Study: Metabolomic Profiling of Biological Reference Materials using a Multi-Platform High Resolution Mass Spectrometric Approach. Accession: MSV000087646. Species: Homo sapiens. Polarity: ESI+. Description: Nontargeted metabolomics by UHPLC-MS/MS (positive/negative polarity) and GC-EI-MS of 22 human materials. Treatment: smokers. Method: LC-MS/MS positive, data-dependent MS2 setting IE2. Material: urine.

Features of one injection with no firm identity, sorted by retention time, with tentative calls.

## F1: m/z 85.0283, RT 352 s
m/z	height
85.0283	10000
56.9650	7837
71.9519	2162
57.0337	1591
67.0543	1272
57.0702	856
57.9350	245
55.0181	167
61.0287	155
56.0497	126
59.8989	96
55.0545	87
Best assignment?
Likely formula C4H4O2 ([M+H]+, ion C4H5O2+).

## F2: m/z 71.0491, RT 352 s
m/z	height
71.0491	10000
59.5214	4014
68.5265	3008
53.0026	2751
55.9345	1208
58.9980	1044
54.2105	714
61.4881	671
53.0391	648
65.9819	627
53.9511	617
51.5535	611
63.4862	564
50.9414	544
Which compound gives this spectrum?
Best ion formula, uncertain: C4H7O+. A better scan would help confirm this.

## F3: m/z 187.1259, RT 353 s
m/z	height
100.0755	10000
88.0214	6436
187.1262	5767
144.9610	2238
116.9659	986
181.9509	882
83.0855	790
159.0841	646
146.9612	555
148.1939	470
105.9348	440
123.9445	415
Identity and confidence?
Composition C9H19N2S+; not identified further. A better scan would help confirm this.

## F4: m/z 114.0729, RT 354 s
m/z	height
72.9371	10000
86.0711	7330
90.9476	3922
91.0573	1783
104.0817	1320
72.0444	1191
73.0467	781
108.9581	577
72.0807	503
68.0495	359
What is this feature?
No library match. No formula scored well.

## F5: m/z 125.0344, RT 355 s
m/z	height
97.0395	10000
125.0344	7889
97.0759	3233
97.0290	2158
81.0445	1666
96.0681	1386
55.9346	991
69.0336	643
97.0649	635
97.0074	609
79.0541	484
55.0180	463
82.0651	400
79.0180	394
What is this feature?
Tentatively Pyrazinoic acid, O=C(O)c1cnccn1 (C5H4N2O2, [M+H]+). Likely class: Diazines. Estimated probability 0.70.
Fragment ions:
55.0180 = C3H3O+ loss of C2H2N2O
69.0336 = C4H5O+ loss of CN2O
81.0445 = C4H5N2+ loss of CO2
97.0395 = C4H5N2O+ loss of CO
125.0344 = C5H5N2O2+ precursor
Chance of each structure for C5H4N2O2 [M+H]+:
Pyrazinoic acid, O=C(O)c1cnccn1 70%
7-hydroxy-1,4-diazepin-5-one, O=c1cc(O)nccn1 7%
1,6-dihydrofuro[3,4-d]imidazol-4-one, O=C1OCc2[nH]cnc21 4%
other 19%

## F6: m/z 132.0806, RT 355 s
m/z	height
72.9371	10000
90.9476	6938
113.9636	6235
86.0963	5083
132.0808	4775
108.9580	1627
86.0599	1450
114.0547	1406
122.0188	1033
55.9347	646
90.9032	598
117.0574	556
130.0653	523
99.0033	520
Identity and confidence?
Best ion formula, uncertain: C9H10N+. May be an in-source fragment. Much of the strong signal is not assigned to this ion.

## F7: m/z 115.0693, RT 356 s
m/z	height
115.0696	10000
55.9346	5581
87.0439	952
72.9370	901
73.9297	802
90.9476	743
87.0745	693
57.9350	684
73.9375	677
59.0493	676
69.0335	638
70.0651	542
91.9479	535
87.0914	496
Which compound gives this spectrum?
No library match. No formula scored well. Precursor loses CO to 87.0745.

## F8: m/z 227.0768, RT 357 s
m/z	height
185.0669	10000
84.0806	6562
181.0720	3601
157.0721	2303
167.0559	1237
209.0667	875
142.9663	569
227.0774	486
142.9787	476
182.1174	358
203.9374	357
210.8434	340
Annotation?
Likely 5-Acetylamino-6-formylamino-3-methyluracil, CC(=O)Nc1c(NC=O)[nH]c(=O)n(C)c1=O (C8H10N4O4, [M+H]+). Likely class: Organonitrogen compounds. Estimated probability 0.77.
Fragment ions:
84.0806 = C5H10N+
157.0721 = C5H9N4O2+ loss of C3H2O2
167.0559 = C6H7N4O2+ loss of C2H4O2
181.0720 = C7H9N4O2+ loss of CH2O2
185.0669 = C6H9N4O3+ loss of C2H2O
209.0667 = C8H9N4O3+ loss of H2O
227.0774 = C8H11N4O4+ precursor
Chance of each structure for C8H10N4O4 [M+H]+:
5-Acetylamino-6-formylamino-3-methyluracil, CC(=O)Nc1c(NC=O)[nH]c(=O)n(C)c1=O 77%
other 23%
